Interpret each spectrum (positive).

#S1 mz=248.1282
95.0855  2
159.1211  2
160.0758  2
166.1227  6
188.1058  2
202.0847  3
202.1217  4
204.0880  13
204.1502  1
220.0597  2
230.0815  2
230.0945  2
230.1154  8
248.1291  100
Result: Tentative composition C14H18NO3+. Observed at 2.2 min.

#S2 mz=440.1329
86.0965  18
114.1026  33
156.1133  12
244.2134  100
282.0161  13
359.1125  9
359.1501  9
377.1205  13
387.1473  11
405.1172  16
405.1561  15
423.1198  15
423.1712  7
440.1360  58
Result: Low-mass fragments fit 156.1133 C7H14N3O+, 114.1026 C5H12N3+, 86.0965 C5H12N+. Observed at 4.0 min.

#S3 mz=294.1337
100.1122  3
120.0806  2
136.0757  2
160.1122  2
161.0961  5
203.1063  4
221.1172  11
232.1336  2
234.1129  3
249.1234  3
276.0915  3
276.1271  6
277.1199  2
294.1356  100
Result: Neutral losses: C2H4O2 to 234.1129. Low-mass fragments fit 160.1122 C11H14N+, 136.0757 C8H10NO+, 120.0806 C8H10N+, 100.1122 C6H14N+. Observed at 1.6 min.

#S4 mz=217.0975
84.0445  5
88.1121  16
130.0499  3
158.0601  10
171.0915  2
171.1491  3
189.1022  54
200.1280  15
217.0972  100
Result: Likely formula C12H12N2O2 ([M+H]+, ion C12H13N2O2+). Confidence 0.74. Observed at 3.2 min.
Ranked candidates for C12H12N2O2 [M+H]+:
- N-(1H-indol-3-ylmethyl)-2-oxopropanamide, CC(=O)C(=O)NCc1c[nH]c2ccccc12: 0.10
- CC(=O)N(C=O)Cc1c[nH]c2ccccc12 (in silico): 0.06
- N-[2-(1H-indol-3-yl)ethyl]-2-oxoacetamide, O=CC(=O)NCCc1c[nH]c2ccccc12: 0.03
- other: 0.81
Peaks:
- 84.0445 C4H6NO+
- 158.0601 C10H8NO+ (loss of C2H5NO)
- 171.0915 C11H11N2+ (loss of CH2O2)
- 189.1022 C11H13N2O+ (loss of CO)
- 217.0972 precursor

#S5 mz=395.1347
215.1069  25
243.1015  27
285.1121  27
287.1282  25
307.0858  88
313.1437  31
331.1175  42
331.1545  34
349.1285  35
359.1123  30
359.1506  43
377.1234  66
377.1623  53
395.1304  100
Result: Neutral losses: H2O to 377.1234, 2 H2O to 359.1123, CH2O2 to 349.1285, CH2O2 + H2O to 331.1175. Observed at 4.1 min.

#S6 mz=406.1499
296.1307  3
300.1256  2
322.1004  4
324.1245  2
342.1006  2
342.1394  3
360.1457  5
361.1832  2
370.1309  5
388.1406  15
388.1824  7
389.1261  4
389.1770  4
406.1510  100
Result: Likely formula C20H23NO8 ([M+H]+, ion C20H24NO8+). Observed at 3.5 min.

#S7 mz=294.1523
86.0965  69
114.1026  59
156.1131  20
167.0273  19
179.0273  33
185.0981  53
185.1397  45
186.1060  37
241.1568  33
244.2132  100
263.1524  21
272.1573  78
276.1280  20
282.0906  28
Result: Low-mass fragments fit 156.1131 C7H14N3O+, 114.1026 C5H12N3+, 86.0965 C5H12N+. Observed at 2.4 min.

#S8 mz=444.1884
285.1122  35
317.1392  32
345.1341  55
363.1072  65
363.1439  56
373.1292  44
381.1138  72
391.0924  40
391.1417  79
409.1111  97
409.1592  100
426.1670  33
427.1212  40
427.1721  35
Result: Composition C20H30NO10+; not identified further. Confidence 1.00. Observed at 3.7 min.
Peaks:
- 285.1122 C17H17O4+
- 317.1392 C18H21O5+
- 345.1341 C19H21O6+ (loss of CH9NO4)
- 363.1072 C18H19O8+ (loss of C2H11NO2)
- 363.1439 C19H23O7+ (loss of CH7NO3)
- 373.1292 C20H21O7+ (loss of H9NO3)

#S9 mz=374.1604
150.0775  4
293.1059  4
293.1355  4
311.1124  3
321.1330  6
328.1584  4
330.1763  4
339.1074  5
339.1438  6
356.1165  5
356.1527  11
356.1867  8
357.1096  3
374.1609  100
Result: Tentative composition C20H24NO6+. A better scan would help confirm this. Observed at 4.0 min.

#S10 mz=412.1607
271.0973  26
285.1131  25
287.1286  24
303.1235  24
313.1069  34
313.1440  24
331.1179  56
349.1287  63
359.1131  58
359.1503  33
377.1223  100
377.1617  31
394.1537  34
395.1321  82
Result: Likely formula C19H22O9 ([M+NH4]+, ion C19H26NO9+). Confidence 0.87. Observed at 3.5 min.
Peaks:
- 271.0973 C16H15O4+
- 287.1286 C17H19O4+
- 303.1235 C17H19O5+
- 313.1069 C18H17O5+ (loss of CH9NO4)
- 331.1179 C18H19O6+ (loss of CH7NO3)
- 349.1287 C18H21O7+ (loss of CH5NO2)
- 359.1131 C19H19O7+ (loss of 2 H2O + NH3)
- 377.1223 C19H21O8+ (loss of H2O + NH3)

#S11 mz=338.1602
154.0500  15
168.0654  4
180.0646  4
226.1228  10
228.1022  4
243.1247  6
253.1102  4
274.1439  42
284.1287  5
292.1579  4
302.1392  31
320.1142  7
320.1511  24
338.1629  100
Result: Neutral losses: 2 H2O to 302.1392, 3 H2O to 284.1287, CH2O2 + H2O to 274.1439. Low-mass fragments fit 168.0654 C8H10NO3+, 154.0500 C7H8NO3+. Observed at 3.6 min.

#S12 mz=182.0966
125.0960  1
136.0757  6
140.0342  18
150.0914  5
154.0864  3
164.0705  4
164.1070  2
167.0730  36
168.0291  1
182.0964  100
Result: Likely formula C13H11N ([M+H]+, ion C13H12N+). Confidence 0.86. Observed at 3.5 min.
Peaks:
- 167.0730 C12H9N+•
- 182.0964 precursor

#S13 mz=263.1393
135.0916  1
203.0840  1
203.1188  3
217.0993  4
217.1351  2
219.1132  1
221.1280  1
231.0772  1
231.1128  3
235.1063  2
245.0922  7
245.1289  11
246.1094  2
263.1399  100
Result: Composition C14H19N2O3+; not identified further. Observed at 3.2 min.

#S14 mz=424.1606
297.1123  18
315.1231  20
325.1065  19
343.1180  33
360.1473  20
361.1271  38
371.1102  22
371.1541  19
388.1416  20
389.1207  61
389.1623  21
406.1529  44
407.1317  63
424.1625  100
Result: Likely formula C20H22O9 ([M+NH4]+, ion C20H26NO9+). Confidence 0.81. Observed at 3.7 min.
Peaks:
- 297.1123 C18H17O4+
- 315.1231 C18H19O5+
- 325.1065 C19H17O5+ (loss of CH9NO4)
- 343.1180 C19H19O6+ (loss of CH7NO3)
- 361.1271 C19H21O7+ (loss of CH5NO2)
- 424.1625 precursor

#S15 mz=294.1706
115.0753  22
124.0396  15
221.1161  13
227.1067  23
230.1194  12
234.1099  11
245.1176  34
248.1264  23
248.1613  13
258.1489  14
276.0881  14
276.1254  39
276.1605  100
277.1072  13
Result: Neutral losses: H2O to 276.1605, 2 H2O to 258.1489. Low-mass fragments fit 124.0396 C6H6NO2+, 115.0753 C6H11O2+. Observed at 4.5 min.

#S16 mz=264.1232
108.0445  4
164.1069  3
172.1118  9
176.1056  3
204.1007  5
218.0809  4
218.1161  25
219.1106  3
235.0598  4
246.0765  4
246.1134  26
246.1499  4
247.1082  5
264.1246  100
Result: Neutral losses: H2O to 246.1134, C2H6O to 218.0809. Low-mass fragments fit 172.1118 C12H14N+, 164.1069 C10H14NO+, 108.0445 C6H6NO+. Observed at 2.9 min.

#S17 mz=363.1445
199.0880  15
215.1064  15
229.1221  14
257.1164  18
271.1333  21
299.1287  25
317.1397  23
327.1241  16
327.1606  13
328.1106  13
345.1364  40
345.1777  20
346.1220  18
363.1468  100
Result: Neutral losses: 2 H2O to 327.1241, CH2O2 to 317.1397, CH2O2 + H2O to 299.1287. Observed at 4.7 min.

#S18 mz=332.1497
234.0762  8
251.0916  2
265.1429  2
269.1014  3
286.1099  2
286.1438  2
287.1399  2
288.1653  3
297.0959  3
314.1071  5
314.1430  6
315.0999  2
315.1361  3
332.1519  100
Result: Neutral losses: CH2O2 to 286.1438. Observed at 3.2 min.

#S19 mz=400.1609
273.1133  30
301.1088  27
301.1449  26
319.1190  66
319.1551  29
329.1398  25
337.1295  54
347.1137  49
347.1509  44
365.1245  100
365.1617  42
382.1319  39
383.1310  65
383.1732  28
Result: Likely formula C18H22O9 ([M+NH4]+, ion C18H26NO9+). Observed at 3.8 min.

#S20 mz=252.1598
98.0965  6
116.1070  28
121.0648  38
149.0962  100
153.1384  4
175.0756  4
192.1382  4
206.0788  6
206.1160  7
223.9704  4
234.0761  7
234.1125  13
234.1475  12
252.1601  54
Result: Likely formula C14H21NO3 ([M+H]+, ion C14H22NO3+). Confidence 0.85. Observed at 4.2 min.
Peaks:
- 98.0965 C6H12N+
- 116.1070 C6H14NO+
- 121.0648 C8H9O+
- 149.0962 C10H13O+
- 175.0756 C11H11O2+ (loss of C3H11NO)
- 192.1382 C12H18NO+ (loss of C2H4O2)
- 252.1601 precursor

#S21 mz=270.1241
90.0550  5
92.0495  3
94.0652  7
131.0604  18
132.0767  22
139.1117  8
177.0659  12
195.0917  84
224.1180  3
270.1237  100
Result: Tentatively 2-(dianilinomethylideneamino)acetic acid, O=C(O)CN=C(Nc1ccccc1)Nc1ccccc1 (C15H15N3O2, [M+H]+). Confidence 0.66. Observed at 4.5 min.
Ranked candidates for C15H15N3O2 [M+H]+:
- 2-(dianilinomethylideneamino)acetic acid, O=C(O)CN=C(Nc1ccccc1)Nc1ccccc1: 0.66
- other: 0.34
Peaks:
- 90.0550 C3H8NO2+
- 94.0652 C6H8N+
- 131.0604 C8H7N2+
- 132.0767 C4H10N3O2+
- 177.0659 C9H9N2O2+ (loss of C6H7N)
- 195.0917 C13H11N2+ (loss of C2H5NO2)
- 224.1180 C14H14N3+ (loss of CH2O2)
- 270.1237 precursor

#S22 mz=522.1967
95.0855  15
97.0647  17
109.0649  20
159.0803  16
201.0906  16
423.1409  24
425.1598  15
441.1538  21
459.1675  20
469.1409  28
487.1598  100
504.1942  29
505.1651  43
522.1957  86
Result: Neutral losses: H2O + NH3 to 487.1598. Low-mass fragments fit 109.0649 C7H9O+, 97.0647 C6H9O+, 95.0855 C7H11+. Observed at 4.8 min.

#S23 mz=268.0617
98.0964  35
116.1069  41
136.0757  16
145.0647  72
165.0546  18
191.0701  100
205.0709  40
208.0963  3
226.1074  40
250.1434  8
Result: Low-mass fragments fit 116.1069 C6H14NO+. Observed at 3.4 min.

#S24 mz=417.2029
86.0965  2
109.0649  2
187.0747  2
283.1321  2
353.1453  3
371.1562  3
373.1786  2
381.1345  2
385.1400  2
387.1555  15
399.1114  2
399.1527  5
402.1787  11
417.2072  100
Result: Low-mass fragments fit 109.0649 C7H9O+, 86.0965 C5H12N+. Observed at 4.1 min.

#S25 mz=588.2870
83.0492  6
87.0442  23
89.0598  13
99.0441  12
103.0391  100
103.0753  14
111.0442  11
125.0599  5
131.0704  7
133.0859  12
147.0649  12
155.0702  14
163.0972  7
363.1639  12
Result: Formula candidates: C24H46NO15+ (93% of fragment height). The first would be C24H42O15 as [M+NH4]+. If C24H46NO15+: fragment formulas: 363.1639 C16H27O9+, 163.0972 C7H15O4+, 155.0702 C8H11O3+, 147.0649 C6H11O4+, 133.0859 C6H13O3+, 131.0704 C6H11O3+, 125.0599 C7H9O2+, 111.0442 C6H7O2+, 103.0753 C5H11O2+, 103.0391 C4H7O3+, 99.0441 C5H7O2+, 89.0598 C4H9O2+, 87.0442 C4H7O2+, 83.0492 C5H7O+. Observed at 4.4 min.

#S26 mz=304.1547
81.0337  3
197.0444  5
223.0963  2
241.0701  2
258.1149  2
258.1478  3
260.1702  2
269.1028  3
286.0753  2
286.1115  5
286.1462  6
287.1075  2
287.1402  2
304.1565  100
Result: Low-mass fragments fit 81.0337 C5H5O+. Observed at 3.7 min.

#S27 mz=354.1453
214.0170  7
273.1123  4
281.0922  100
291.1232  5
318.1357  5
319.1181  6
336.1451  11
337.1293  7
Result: Formula candidates: C19H20N3O4+ (51% of fragment height). Observed at 3.7 min.

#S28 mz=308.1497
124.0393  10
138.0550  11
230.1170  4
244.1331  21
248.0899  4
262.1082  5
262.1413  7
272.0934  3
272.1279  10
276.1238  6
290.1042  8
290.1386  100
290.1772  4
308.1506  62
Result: Likely formula C16H21NO5 ([M+H]+, ion C16H22NO5+). Confidence 0.89. Observed at 4.1 min.
Peaks:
- 124.0393 C6H6NO2+
- 138.0550 C7H8NO2+
- 244.1331 C15H18NO2+ (loss of CH2O2 + H2O)
- 262.1082 C14H16NO4+ (loss of C2H6O)
- 272.1279 C16H18NO3+ (loss of 2 H2O)
- 276.1238 C15H18NO4+ (loss of CH4O)
- 290.1386 C16H20NO4+ (loss of H2O)
- 308.1506 precursor

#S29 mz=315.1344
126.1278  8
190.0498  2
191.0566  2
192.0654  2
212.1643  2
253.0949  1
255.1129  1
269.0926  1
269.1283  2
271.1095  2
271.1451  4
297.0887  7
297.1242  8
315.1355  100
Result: Tentative composition C17H19N2O4+. This ion alone may not settle the call. Observed at 3.2 min.

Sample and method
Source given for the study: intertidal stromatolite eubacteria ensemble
Acquired on: Q Exactive
Sample metadata: extract: methanol (100%); setting: stromatolite barrage pool; method: C18 reverse phase, positive ESI, Q Exactive; site: S1; material: pool water (dissolved organic matter)
Title: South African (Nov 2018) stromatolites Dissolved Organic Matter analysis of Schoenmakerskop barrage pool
